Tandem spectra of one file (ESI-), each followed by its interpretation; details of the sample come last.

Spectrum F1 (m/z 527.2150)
(59.014 21%) = C2H3O2-;(96.093 19%);(124.040 64%) = C6H6NO2-;(127.051 51%) = C5H7N2O2-;(128.035 100%) = C5H6NO3-;(134.088 19%);(146.034 21%);(147.045 26%) = C9H7O2-;(164.072 69%) = C9H10NO2-;(174.956 26%);(202.146 19%) = C13H18N2-•;(221.093 45%) = C11H13N2O3-;(273.187 21%);(288.137 26%);(345.212 19%);(422.992 22%);(484.536 22%);(527.214 90%) = C26H31N4O8- (precursor)
Result: Best ion formula, uncertain: C26H31N4O8-. This scan alone may not settle the call. Retention 453 s. Collision energy 35.

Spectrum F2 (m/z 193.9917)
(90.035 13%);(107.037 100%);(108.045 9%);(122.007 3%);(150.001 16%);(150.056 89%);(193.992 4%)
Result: C8H4NO3S-; most likely C8H5NO3S as [M-H]-. No structure assigned. Much of the strong signal is not assigned to this ion. The spectrum may be mixed. Retention 461 s. Collision energy 35.

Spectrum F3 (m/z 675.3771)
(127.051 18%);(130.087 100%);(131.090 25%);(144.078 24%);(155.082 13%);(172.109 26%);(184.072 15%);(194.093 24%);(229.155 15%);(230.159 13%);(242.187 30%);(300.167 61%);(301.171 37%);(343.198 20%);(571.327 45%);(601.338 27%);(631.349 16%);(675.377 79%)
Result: Ion formula C29H52N7O11-; adduct and structure open. The selected precursor is its M+1 isotope peak. Retention 462 s. Collision energy 35.

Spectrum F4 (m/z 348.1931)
(50.969 18%);(55.033 18%);(55.980 20%);(87.056 33%) = C3H7N2O-;(147.045 22%) = C9H7O2-;(164.072 50%) = C9H10NO2- loss of C9H16N2O2;(200.140 70%) = C9H18N3O2- loss of C9H8O2;(209.106 17%);(277.058 19%);(348.192 100%) = C18H26N3O4- (precursor)
Result: Tentatively Ala-Leu-Phe, CC(C)CC(NC(=O)C(C)N)C(=O)NC(Cc1ccccc1)C(=O)O or a related isomer (C18H27N3O4, [M-H]-). Retention 466 s. Collision energy 35.
Structure candidates for C18H27N3O4 [M-H]-, most likely first: 0.24 Leu-Ala-Phe, CC(C)CC(N)C(=O)NC(C)C(=O)NC(Cc1ccccc1)C(=O)O | 0.08 Ile-Ala-Phe, CCC(C)C(N)C(=O)NC(C)C(=O)NC(Cc1ccccc1)C(=O)O | 0.03 Ala-Leu-Phe, CC(C)CC(NC(=O)C(C)N)C(=O)NC(Cc1ccccc1)C(=O)O | 0.65 not listed

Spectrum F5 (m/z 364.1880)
(59.014 9%) = C2H3O2-;(73.040 12%) = C2H5N2O-;(87.009 14%) = C3H3O3-;(118.066 9%) = C8H8N-;(120.046 5%) = C7H6NO-;(147.045 25%) = C9H7O2-;(164.071 66%) = C9H10NO2-;(169.098 17%) = C8H13N2O2- loss of C10H13NO3;(177.103 6%) = C10H13N2O- loss of C8H13NO4;(186.124 100%) = C8H16N3O2- loss of C10H10O3;(190.901 5%);(290.187 8%) = C16H24N3O2- loss of C2H2O3;(304.103 12%);(334.177 100%) = C17H24N3O4- loss of CH2O;(364.188 40%) = C18H26N3O5- (precursor)
Result: Tentatively Leu-Ser-Phe, CC(C)CC(N)C(=O)NC(CO)C(=O)NC(Cc1ccccc1)C(=O)O or a related isomer (C18H27N3O5, [M-H]-). Retention 469 s. Collision energy 35.
Structure candidates for C18H27N3O5 [M-H]-, most likely first: 0.19 Leu-Ser-Phe, CC(C)CC(N)C(=O)NC(CO)C(=O)NC(Cc1ccccc1)C(=O)O | 0.10 Ile-Ser-Phe, CCC(C)C(N)C(=O)NC(CO)C(=O)NC(Cc1ccccc1)C(=O)O | 0.71 not listed

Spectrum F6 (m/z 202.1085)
(60.912 6%);(61.988 9%);(63.894 7%);(72.063 8%);(105.904 7%);(116.928 10%);(130.087 50%) = C6H12NO2- loss of C3H4O2;(158.118 27%) = C8H16NO2- loss of CO2;(171.000 9%);(202.108 100%) = C9H16NO4- (precursor)
Result: Ion formula C9H16NO4-; adduct and structure open. Class: Carboxylic acids and derivatives. This scan alone may not settle the call. Retention 471 s. Collision energy 35.

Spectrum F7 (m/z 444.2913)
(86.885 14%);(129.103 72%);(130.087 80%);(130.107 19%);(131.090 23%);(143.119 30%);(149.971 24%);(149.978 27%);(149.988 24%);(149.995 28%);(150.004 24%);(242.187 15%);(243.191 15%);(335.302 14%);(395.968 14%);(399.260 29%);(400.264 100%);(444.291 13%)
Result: C21H39N4O6-; most likely C21H40N4O6 as [M-H]-. No structure assigned. The selected precursor is its M+1 isotope peak. Retention 477 s. Collision energy 35.

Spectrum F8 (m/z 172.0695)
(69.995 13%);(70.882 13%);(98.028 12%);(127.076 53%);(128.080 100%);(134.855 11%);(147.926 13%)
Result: Ion formula C8H11O4-; adduct and structure open. The selected precursor is its M+1 isotope peak. Retention 484 s. Collision energy 35.

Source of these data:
Organism: Homo sapiens
Mass spectrometer: Thermo Fusion Tribrid Orbitrap
Preparation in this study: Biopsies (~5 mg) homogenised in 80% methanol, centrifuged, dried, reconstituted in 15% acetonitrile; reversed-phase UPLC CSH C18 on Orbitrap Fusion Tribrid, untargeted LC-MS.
Treatment: before FMT-AID
Clinical group: ulcerative colitis
Material: colon biopsy
Sample: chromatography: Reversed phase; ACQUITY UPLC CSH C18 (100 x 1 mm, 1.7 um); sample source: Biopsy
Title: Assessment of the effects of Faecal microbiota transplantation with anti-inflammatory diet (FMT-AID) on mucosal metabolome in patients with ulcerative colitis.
